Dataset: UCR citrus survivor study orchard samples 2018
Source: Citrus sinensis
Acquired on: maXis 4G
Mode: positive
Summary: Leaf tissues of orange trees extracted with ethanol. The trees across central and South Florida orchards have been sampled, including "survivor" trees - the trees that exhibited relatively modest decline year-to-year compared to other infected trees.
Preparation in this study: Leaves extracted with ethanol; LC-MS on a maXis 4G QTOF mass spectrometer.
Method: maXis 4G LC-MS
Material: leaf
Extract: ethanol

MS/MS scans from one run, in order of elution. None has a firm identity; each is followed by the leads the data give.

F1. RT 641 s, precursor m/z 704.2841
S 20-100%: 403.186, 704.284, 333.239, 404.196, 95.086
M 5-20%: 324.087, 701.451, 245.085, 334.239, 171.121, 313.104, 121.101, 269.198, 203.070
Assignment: Best ion formula, uncertain: C40H43NNaO9+. This ion alone may not settle the call.

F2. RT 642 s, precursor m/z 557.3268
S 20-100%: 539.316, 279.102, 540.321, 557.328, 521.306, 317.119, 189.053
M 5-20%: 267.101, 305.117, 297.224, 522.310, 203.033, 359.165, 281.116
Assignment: Losses from the precursor: H2O to 539.316, 2 H2O to 521.306. No formula scored well. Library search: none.

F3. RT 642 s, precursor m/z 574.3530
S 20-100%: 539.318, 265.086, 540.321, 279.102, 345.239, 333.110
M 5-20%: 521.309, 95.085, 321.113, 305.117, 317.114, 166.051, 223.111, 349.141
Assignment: No formula scored well. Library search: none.

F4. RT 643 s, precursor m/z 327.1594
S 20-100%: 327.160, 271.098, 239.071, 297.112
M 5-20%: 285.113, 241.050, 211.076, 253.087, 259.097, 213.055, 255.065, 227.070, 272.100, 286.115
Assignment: Likely formula C20H22O4 ([M+H]+, ion C20H23O4+).
Assigned peaks: 327.160 C20H23O4+ precursor; 297.112 C18H17O4+ (C2H6 lost); 285.113 C17H17O4+ (C3H6 lost); 259.097 C15H15O4+ (C5H8 lost); 255.065 C15H11O4+ (C5H12 lost); 253.087 C16H13O3+ (C4H10O lost); 241.050 C14H9O4+ (C6H14 lost); 239.071 C15H11O3+ (C5H12O lost); 227.070 C14H11O3+ (C6H12O lost); 213.055 C13H9O3+ (C7H14O lost); 211.076 C14H11O2+ (C6H12O2 lost)
Possible structures for C20H22O4 [M+H]+ (probability): Dentatin, C=CC(C)(C)c1c2c(c(OC)c3ccc(=O)oc13)C=CC(C)(C)O2: 29%; C=CC(C)(C)c1c(OC)c2c(c3ccc(=O)oc13)OC(C)(C)C=C2: 17%; not listed: 54%

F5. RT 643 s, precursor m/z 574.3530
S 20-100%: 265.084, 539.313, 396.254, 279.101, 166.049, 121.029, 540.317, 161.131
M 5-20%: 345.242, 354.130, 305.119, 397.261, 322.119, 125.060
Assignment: Small ions: 125.060 C7H9O2+. No formula scored well. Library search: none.

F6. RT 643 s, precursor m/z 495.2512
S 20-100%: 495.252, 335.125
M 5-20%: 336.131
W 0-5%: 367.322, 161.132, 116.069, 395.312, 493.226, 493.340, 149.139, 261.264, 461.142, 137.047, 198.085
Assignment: Small ions: 161.132 C12H17+, 149.139 C5H17N4O+. No formula scored well. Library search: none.

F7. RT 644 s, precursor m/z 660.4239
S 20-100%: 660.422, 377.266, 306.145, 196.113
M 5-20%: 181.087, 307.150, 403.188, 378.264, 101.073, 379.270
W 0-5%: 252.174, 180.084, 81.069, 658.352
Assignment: No formula scored well. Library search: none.

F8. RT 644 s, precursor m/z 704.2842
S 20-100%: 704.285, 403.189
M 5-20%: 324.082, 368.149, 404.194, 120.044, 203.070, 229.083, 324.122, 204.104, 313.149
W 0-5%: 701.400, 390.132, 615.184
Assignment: Likely formula C40H43NO9 ([M+Na]+, ion C40H43NNaO9+). This ion alone may not settle the call.
Assigned peaks: 704.285 C40H43NNaO9+ precursor; 403.189 C24H28NaO4+; 390.132 C21H21NNaO5+; 368.149 C21H22NO5+; 324.122 C17H19NNaO4+; 313.149 C12H25O9+; 229.083 C12H14NaO3+; 203.070 C12H11O3+; 120.044 C7H6NO+

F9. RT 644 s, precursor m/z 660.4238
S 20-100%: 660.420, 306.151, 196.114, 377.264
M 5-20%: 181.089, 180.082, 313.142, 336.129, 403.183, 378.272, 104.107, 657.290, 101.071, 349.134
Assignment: Small ions: 104.107 C5H14NO+, 101.071 C4H9N2O+. No formula scored well. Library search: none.

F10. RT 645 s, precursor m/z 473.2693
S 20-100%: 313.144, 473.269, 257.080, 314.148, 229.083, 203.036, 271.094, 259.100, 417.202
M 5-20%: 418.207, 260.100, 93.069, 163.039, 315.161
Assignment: Best ion formula, uncertain: C31H37O4+.

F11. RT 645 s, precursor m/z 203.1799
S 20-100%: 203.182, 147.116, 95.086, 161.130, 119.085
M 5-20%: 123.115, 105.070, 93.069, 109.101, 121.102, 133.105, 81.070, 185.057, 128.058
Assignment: Losses from the precursor: C4H8 to 147.116. Small ions: 119.085 C9H11+, 105.070 C8H9+, 81.070 C6H9+. No formula scored well. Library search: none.

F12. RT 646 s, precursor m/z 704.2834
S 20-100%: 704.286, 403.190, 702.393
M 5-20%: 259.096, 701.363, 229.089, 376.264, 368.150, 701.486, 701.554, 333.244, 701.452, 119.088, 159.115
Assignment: Best ion formula, uncertain: C40H43NNaO9+. This ion alone may not settle the call.
Assigned peaks: 704.286 C40H43NNaO9+ precursor; 403.190 C26H27O4+; 376.264 C26H34NO+; 368.150 C21H22NO5+; 333.244 C24H31N+•; 229.089 C17H11N+•

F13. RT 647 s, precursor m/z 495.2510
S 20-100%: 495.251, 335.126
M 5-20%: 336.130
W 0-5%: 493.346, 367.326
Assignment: Candidate ion formulas, none certain: C23H40N2NaO6S+ (score 0.12, explains 78%). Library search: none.

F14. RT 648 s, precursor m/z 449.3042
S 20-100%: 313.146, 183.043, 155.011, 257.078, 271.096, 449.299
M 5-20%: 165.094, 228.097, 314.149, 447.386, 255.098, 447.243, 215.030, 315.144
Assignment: No formula scored well. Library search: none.

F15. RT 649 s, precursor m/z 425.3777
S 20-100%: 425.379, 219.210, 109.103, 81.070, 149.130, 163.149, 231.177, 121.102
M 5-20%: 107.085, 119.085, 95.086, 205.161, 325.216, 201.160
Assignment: Composition C30H49O+; not identified further.
